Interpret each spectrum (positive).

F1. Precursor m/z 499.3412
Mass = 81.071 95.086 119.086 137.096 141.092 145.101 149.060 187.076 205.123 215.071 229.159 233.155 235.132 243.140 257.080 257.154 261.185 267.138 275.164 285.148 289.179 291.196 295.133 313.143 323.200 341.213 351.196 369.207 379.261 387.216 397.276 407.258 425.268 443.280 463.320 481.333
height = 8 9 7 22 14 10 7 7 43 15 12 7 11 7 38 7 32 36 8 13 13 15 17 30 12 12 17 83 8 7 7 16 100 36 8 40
assignment = [C6H9+] [C7H11+] [C9H11+] [C9H13O+] [C8H13O2+] - [C9H9O2+] [C12H11O2+] [C13H17O2+] [C13H11O3+] [C16H21O+] [C15H21O2+] - [C16H19O2+] - [C17H21O2+] [C17H25O2+] - [C17H23O3+] - - [C18H27O3+] - - - [C22H29O3+] - [C23H29O4+] - - [C26H37O3+] - - [C27H39O5+ (C4H8 lost)] - [C31H45O4+ (H2O lost)]
-> Composition C31H47O5+; not identified further. (p = 0.98). RT 11.0 min.

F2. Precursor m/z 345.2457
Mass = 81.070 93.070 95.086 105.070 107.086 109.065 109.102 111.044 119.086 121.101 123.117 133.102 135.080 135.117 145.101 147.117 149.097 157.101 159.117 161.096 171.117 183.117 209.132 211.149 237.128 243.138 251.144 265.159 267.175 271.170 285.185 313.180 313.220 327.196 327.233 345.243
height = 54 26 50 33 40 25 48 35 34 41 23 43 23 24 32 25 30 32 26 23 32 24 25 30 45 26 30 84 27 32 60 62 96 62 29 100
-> Mass differences fit CH4O to 313.220. By mass alone: 135.117 C10H15+, 133.102 C10H13+, 123.117 C9H15+, 121.101 C9H13+, 119.086 C9H11+, 111.044 C6H7O2+, 109.102 C8H13+, 109.065 C7H9O+, 107.086 C8H11+, 105.070 C8H9+, 95.086 C7H11+, 93.070 C7H9+, 81.070 C6H9+. No confident formula. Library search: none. RT 10.5 min.

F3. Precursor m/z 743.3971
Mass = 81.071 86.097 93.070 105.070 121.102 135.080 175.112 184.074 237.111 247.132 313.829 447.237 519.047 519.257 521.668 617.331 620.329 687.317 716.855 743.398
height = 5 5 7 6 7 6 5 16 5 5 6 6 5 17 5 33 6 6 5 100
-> By mass alone: 121.102 C9H13+, 105.070 C8H9+, 93.070 C7H9+, 86.097 C5H12N+, 81.071 C6H9+. No confident formula. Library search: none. RT 10.7 min.

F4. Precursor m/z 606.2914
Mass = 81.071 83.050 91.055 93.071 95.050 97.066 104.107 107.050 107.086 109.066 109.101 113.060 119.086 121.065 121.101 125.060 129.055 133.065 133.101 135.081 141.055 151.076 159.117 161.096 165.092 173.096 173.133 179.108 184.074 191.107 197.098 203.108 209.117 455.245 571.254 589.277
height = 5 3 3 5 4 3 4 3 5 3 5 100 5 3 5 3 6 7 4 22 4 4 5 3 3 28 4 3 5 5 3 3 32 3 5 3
assignment = [C6H9+] - - [C7H9+] - - - - [C8H11+] - [C8H13+] [C6H9O2+] [C9H11+] - [C9H13+] - [C6H9O3+] [C9H9O+] - [C9H11O+] - [C9H11O2+] [C12H15+] - - - [C13H17+] - - [C12H15O2+] - - [C12H17O3+] - [C31H39O10+ (H2O + NH3 lost)] -
-> Likely formula C31H40O11 ([M+NH4]+, ion C31H44NO11+). (p = 0.74). RT 9.3 min.

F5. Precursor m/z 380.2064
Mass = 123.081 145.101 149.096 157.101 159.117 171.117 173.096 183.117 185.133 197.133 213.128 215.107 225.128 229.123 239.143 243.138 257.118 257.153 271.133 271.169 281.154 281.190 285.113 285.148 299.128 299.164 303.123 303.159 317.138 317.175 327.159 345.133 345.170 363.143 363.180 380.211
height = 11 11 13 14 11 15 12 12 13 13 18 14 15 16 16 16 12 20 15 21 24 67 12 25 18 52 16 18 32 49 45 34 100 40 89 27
assignment = [C8H11O+] - [C10H13O+] - [C12H15+] [C13H15+] - [C14H15+] [C14H17+] [C15H17+] [C15H17O+] [C14H15O2+] - [C15H17O2+] [C17H19O+] - - - [C17H19O3+] [C18H23O2+] [C19H21O2+ (CH9NO4 lost)] - [C17H17O4+ (C3H13NO2 lost)] - [C18H19O4+ (C2H11NO2 lost)] [C19H23O3+ (CH7NO3 lost)] [C17H19O5+ (C3H11NO lost)] - - [C19H25O4+ (CH5NO2 lost)] [C20H23O4+ (2 H2O + NH3 lost)] - - - [C20H27O6+ (NH3 lost)] [C20H30NO6+ precursor]
-> Likely formula C20H26O6 ([M+NH4]+, ion C20H30NO6+). (p = 0.95). RT 6.7 min.

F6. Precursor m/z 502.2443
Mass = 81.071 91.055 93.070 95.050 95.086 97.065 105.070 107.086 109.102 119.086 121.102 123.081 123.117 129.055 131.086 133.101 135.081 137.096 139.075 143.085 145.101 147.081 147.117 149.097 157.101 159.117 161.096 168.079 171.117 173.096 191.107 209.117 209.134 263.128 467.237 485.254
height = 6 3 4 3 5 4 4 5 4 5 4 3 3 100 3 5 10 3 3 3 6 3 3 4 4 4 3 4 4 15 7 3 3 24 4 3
assignment = [C6H9+] - [C7H9+] - [C7H11+] [C6H9O+] [C8H9+] [C8H11+] [C8H13+] [C9H11+] [C9H13+] - - [C6H9O3+] - [C10H13+] [C9H11O+] - - - - - - - - - - - - - [C12H15O2+] - - - - -
-> [M+NH4]+ of C27H32O8; a weak lead is C=CC(=O)OCC(O)COc1ccc(C(C)(C)c2ccc(OCC(O)COC(=O)C=C)cc2)cc1 or something close to it. (p = 0.51). RT 9.7 min.
Ranked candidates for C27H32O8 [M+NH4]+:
C=CC(=O)OCC(O)COc1ccc(C(C)(C)c2ccc(OCC(O)COC(=O)C=C)cc2)cc1 (18%)
other (82%)

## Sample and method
Source given for the study: environmental samples
Mass spectrometer: Q Exactive
Study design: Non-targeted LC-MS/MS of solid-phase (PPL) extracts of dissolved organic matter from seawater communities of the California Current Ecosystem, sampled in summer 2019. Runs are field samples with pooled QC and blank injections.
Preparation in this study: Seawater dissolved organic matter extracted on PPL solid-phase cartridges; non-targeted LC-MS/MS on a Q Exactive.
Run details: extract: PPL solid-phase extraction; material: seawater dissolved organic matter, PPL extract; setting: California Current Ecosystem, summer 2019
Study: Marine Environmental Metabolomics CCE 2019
